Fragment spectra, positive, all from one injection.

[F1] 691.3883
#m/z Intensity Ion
83.0497 50 C5H7O+
101.0601 248 C5H9O2+
111.0443 482 C6H7O2+
129.0547 610 C6H9O3+
130.0580 41
147.0651 408 C6H11O4+
183.1015 260 C10H15O3+
201.1120 999 C10H17O4+
202.1153 127
255.1587 67 C14H23O4+
329.1591 113 C16H25O7+
401.2167 162 C20H33O8+
402.2202 48
Interpretation: Ion formula probably C34H59O14+. This ion alone may not settle the call. Retention 291 s.

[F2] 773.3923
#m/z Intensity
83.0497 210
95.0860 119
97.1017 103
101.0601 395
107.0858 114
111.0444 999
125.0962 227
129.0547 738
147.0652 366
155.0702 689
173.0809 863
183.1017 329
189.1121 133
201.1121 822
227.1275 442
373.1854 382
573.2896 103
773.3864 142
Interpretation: Fragments with one fitting formula: 111.0444 C6H7O2+, 107.0858 C8H11+, 101.0601 C5H9O2+, 97.1017 C7H13+, 95.0860 C7H11+, 83.0497 C5H7O+. Retention 299 s.

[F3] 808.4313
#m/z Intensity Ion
101.0601 222 C5H9O2+
111.0443 521 C6H7O2+
129.0547 559 C6H9O3+
147.0651 277 C6H11O4+
155.0702 404 C8H11O3+
173.0808 999 C8H13O4+
174.0842 92
183.1015 235 C10H15O3+
201.1120 735 C10H17O4+
202.1154 81
227.1275 98 C12H19O4+
245.1381 148 C12H21O5+
329.1590 72 C16H25O7+
373.1854 439 C18H29O8+
374.1887 98
401.2166 113 C20H33O8+
573.2900 169 C28H45O12+
773.3948 75 C38H61O16+ (loss of H2O + NH3)
Interpretation: Likely formula C38H62O17 ([M+NH4]+, ion C38H66NO17+). Retention 296 s.

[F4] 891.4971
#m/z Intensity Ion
83.0497 65 C5H7O+
101.0601 217 C5H9O2+
111.0444 459 C6H7O2+
129.0547 542 C6H9O3+
147.0652 324 C6H11O4+
183.1016 311 C10H15O3+
184.0737 40
201.1121 999 C10H17O4+
202.1154 114
255.1590 84 C14H23O4+
329.1591 124 C16H25O7+
383.2057 42 C20H31O7+
401.2169 188 C20H33O8+
402.2191 40
Interpretation: Ion formula probably C44H75O18+. This ion alone may not settle the call. Retention 308 s.

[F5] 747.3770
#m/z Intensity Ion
83.0496 47 C5H7O+
101.0601 224 C5H9O2+
111.0443 510 C6H7O2+
129.0547 598 C6H9O3+
147.0651 317 C6H11O4+
183.1015 313 C10H15O3+
201.1120 999 C10H17O4+
202.1153 115
227.1272 41 C12H19O4+
255.1586 67 C14H23O4+
329.1589 113 C16H25O7+
401.2166 187 C20H33O8+
402.2203 48
Interpretation: Ion formula probably C36H59O16+. This ion alone may not settle the call. Retention 298 s.

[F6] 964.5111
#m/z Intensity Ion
83.0497 45 C5H7O+
101.0601 202 C5H9O2+
111.0443 464 C6H7O2+
129.0547 551 C6H9O3+
147.0651 297 C6H11O4+
183.1015 304 C10H15O3+
201.1120 999 C10H17O4+
202.1154 101
255.1587 82 C14H23O4+
329.1590 132 C16H25O7+
383.2061 43 C20H31O7+
401.2168 252 C20H33O8+
402.2200 57
529.2650 61
601.3217 65 C30H49O12+
Interpretation: Likely formula C46H74O20 ([M+NH4]+, ion C46H78NO20+). Retention 310 s.
Structure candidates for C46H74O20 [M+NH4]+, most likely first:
- O=C(O)CCCCC(=O)OCCCCOC(=O)CCCCC(=O)OCCCCOC(=O)CCCCC(=O)OCCCCOC(=O)CCCCC(=O)OCCCCOC(=O)CCCCC(=O)O (in silico): 15%
- CCC(COC(=O)CCCCC(=O)O)OC(=O)CCCCC(=O)OCC(CC)OC(=O)CCCCC(=O)OC(CC)COC(=O)CCCCC(=O)OC(CC)COC(=O)CCCCC(=O)O (in silico): 3%
- other: 82%

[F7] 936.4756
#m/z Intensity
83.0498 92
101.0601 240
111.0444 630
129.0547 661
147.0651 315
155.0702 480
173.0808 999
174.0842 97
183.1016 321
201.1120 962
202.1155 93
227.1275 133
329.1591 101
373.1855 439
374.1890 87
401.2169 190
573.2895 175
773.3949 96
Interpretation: Fragments with one fitting formula: 111.0444 C6H7O2+, 101.0601 C5H9O2+, 83.0498 C5H7O+. Retention 306 s.

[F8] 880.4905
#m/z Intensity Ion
83.0496 85 C5H7O+
101.0602 292 C5H9O2+
111.0444 651 C6H7O2+
129.0547 695 C6H9O3+
147.0651 379 C6H11O4+
155.0702 280 C8H11O3+
173.0808 577 C8H13O4+
183.1016 363 C10H15O3+
201.1120 999 C10H17O4+
202.1154 118
227.1274 123 C12H19O4+
245.1379 88 C12H21O5+
255.1584 92 C14H23O4+
329.1651 127
373.1856 303 C18H29O8+
401.2169 202 C20H33O8+
573.2911 111 C28H45O12+
773.3909 92
Interpretation: Ion formula probably C42H74NO18+. Retention 305 s.

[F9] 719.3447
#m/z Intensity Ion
83.0497 62 C5H7O+
101.0601 155 C5H9O2+
111.0444 379 C6H7O2+
129.0547 359 C6H9O3+
147.0652 179 C6H11O4+
155.0703 362 C8H11O3+
173.0809 999 C8H13O4+
174.0842 87
183.1016 141 C10H15O3+
201.1121 488 C10H17O4+
202.1155 58
227.1277 97 C12H19O4+
245.1379 42 C12H21O5+
373.1856 338 C18H29O8+
374.1889 70
401.2162 53 C20H33O8+
573.2905 131 C28H45O12+
574.2945 48
Interpretation: Ion formula probably C34H55O16+. This ion alone may not settle the call. Retention 290 s.

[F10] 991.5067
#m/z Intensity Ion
83.0497 162 C5H7O+
101.0601 374 C5H9O2+
111.0444 877 C6H7O2+
129.0548 793 C6H9O3+
147.0652 378 C6H11O4+
155.0702 497 C8H11O3+
173.0809 865 C8H13O4+
183.1016 383 C10H15O3+
187.0966 132 C9H15O4+
201.1121 999 C10H17O4+
202.1155 107
227.1276 190 C12H19O4+
245.1379 118 C12H21O5+
255.1588 95 C14H23O4+
373.1857 391 C18H29O8+
374.1887 107
401.2166 190 C20H33O8+
573.2908 146 C28H45O12+
Interpretation: Ion formula probably C48H79O21+. This ion alone may not settle the call. Retention 310 s.

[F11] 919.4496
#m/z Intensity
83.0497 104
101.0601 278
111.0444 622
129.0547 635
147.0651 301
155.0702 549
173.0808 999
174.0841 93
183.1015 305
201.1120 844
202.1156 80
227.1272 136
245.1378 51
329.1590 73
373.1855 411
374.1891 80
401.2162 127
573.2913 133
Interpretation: Fragments with one fitting formula: 111.0444 C6H7O2+, 101.0601 C5H9O2+, 83.0497 C5H7O+. Retention 305 s.

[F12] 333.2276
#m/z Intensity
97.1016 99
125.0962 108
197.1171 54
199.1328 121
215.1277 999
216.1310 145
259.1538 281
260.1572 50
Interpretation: Tentative formulas, best first: C17H33O6+, score 0.85. Top candidate: [M+H]+ of C17H32O6. Assuming C17H33O6+: assigned ions: 259.1538 C13H23O5+, 215.1277 C11H19O4+, 199.1328 C11H19O3+, 97.1016 C7H13+. Retention 285 s.

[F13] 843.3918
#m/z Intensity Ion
83.0497 94 C5H7O+
111.0443 262 C6H7O2+
125.0961 122
129.0547 111 C6H9O3+
169.0862 88 C9H13O3+
187.0965 188 C9H15O4+
227.0890 315 C9H16NaO5+
227.1310 157
245.1378 130 C12H21O5+
267.1244 130 C14H19O5+
355.1367 121 C15H24NaO8+
395.1679 114 C18H28NaO8+
413.1778 492 C18H30NaO9+
414.1806 99
453.2091 286 C21H34NaO9+
599.2672 250
639.2982 133 C30H48NaO13+
843.3967 999 C39H64NaO18+ (precursor)
Interpretation: Ion formula probably C39H64NaO18+. Retention 299 s.

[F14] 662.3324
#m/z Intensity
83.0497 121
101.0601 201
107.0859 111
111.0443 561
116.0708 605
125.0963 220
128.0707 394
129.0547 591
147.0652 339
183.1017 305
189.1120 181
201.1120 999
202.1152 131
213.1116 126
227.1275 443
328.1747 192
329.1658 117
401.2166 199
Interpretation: Fragments with one fitting formula: 116.0708 C5H10NO2+, 111.0443 C6H7O2+, 107.0859 C8H11+, 101.0601 C5H9O2+, 83.0497 C5H7O+. Tentative formulas, best first: C38H48NO9+, score 0.43. Retention 284 s.

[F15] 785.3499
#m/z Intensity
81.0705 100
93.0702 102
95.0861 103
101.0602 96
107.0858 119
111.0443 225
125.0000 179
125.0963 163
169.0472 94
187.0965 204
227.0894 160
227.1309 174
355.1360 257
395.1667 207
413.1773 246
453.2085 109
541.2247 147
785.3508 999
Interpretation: Fragments with one fitting formula: 111.0443 C6H7O2+, 107.0858 C8H11+, 101.0602 C5H9O2+, 95.0861 C7H11+, 93.0702 C7H9+, 81.0705 C6H9+. Retention 296 s.

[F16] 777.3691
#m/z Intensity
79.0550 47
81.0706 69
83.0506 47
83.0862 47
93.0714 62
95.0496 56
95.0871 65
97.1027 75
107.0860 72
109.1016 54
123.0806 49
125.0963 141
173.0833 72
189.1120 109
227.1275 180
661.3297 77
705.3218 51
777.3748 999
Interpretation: Fragments with one fitting formula: 109.1016 C8H13+, 107.0860 C8H11+, 95.0496 C6H7O+, 83.0862 C6H11+, 81.0706 C6H9+, 79.0550 C6H7+. Retention 288 s.

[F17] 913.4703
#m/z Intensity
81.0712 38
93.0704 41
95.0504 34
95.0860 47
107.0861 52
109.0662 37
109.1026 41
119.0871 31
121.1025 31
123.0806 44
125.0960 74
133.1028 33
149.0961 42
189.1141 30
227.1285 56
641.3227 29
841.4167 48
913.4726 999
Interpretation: Ion formula probably C44H74NaO18+. This ion alone may not settle the call. Retention 308 s.

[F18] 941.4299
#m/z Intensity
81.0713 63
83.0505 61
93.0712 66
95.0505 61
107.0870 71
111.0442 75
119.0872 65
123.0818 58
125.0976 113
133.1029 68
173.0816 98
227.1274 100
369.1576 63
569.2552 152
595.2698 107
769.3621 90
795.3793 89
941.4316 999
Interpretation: Fragments with one fitting formula: 111.0442 C6H7O2+. Retention 307 s.

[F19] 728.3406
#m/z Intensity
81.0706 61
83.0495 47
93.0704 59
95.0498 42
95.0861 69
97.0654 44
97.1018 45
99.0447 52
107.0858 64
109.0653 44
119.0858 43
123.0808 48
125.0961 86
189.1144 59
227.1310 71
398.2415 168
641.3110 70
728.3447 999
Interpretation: Fragments with one fitting formula: 119.0858 C9H11+, 109.0653 C7H9O+, 107.0858 C8H11+, 99.0447 C5H7O2+, 97.1018 C7H13+, 97.0654 C6H9O+, 95.0861 C7H11+, 95.0498 C6H7O+, 93.0704 C7H9+, 83.0495 C5H7O+, 81.0706 C6H9+. Tentative formulas, best first: C35H55NO13P+, score 0.10. Retention 285 s.

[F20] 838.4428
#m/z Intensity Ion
83.0497 110 C5H7O+
101.0601 166 C5H9O2+
111.0443 638 C6H7O2+
129.0547 274 C6H9O3+
147.0651 62 C6H11O4+
169.0858 295 C9H13O3+
187.0964 999 C9H15O4+
188.0997 118
227.1275 306 C12H19O4+
245.1381 711 C12H21O5+
246.1415 98
373.1854 314 C18H29O8+
374.1887 69
431.2274 274 C21H35O9+
432.2307 74
559.2747 121 C27H43O12+
617.3161 76 C30H49O13+
745.3631 63 C36H57O16+ (loss of C3H11NO2)
Interpretation: Likely formula C39H64O18 ([M+NH4]+, ion C39H68NO18+). Retention 300 s.

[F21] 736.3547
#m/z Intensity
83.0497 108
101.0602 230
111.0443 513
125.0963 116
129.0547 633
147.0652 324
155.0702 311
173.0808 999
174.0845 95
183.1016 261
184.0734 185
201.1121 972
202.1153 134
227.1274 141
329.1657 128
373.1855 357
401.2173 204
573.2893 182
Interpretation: Fragments with one fitting formula: 111.0443 C6H7O2+, 101.0602 C5H9O2+, 83.0497 C5H7O+. Retention 292 s.

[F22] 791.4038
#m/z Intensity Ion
83.0497 82 C5H7O+
101.0601 234 C5H9O2+
111.0443 535 C6H7O2+
129.0547 534 C6H9O3+
147.0651 282 C6H11O4+
155.0702 453 C8H11O3+
173.0808 999 C8H13O4+
174.0841 87
183.1015 215 C10H15O3+
201.1120 662 C10H17O4+
202.1153 79
227.1275 140 C12H19O4+
245.1381 136 C12H21O5+
329.1594 54 C16H25O7+
373.1854 390 C18H29O8+
374.1887 84
401.2165 80 C20H33O8+
573.2902 126 C28H45O12+
Interpretation: Likely formula C38H62O17 ([M+H]+, ion C38H63O17+). Retention 297 s.

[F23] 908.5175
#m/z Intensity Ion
83.0496 57 C5H7O+
101.0601 211 C5H9O2+
107.0861 46 C8H11+
111.0443 496 C6H7O2+
125.0963 52
129.0547 597 C6H9O3+
147.0652 352 C6H11O4+
183.1015 322 C10H15O3+
184.1052 41
201.1121 999 C10H17O4+
202.1154 113
227.1277 41 C12H19O4+
255.1587 89 C14H23O4+
329.1588 137 C16H25O7+
383.2063 45 C20H31O7+
401.2169 235 C20H33O8+
402.2204 58
529.2642 43 C26H41O11+
Interpretation: Likely formula C44H74O18 ([M+NH4]+, ion C44H78NO18+). Retention 309 s.

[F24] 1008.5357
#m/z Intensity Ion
83.0498 107 C5H7O+
101.0601 273 C5H9O2+
111.0444 704 C6H7O2+
129.0547 681 C6H9O3+
147.0651 356 C6H11O4+
155.0702 390 C8H11O3+
173.0808 715 C8H13O4+
183.1015 366 C10H15O3+
201.1121 999 C10H17O4+
202.1154 96
227.1275 126 C12H19O4+
245.1380 99 C12H21O5+
255.1588 85 C14H23O4+
329.1589 103 C16H25O7+
373.1854 381 C18H29O8+
401.2166 182 C20H33O8+
573.2904 163 C28H45O12+
773.3951 78 C38H61O16+
Interpretation: Ion formula probably C48H82NO21+. Retention 310 s.

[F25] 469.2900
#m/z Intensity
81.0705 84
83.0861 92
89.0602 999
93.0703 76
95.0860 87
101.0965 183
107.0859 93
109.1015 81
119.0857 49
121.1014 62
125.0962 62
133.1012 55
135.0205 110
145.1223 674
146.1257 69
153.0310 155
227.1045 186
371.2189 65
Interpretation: Fragments with one fitting formula: 133.1012 C10H13+, 121.1014 C9H13+, 109.1015 C8H13+, 107.0859 C8H11+, 101.0965 C6H13O+, 95.0860 C7H11+, 93.0703 C7H9+, 89.0602 C4H9O2+, 83.0861 C6H11+, 81.0705 C6H9+. Tentative formulas, best first: C22H46O8P+, score 0.16. Retention 302 s.

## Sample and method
Listed for the study as a whole: Homo sapiens, environmental samples
Acquired on: Orbitrap (Q-Exactive)
Study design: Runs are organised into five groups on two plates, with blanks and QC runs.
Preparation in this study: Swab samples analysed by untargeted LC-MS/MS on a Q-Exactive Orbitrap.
Material: swab
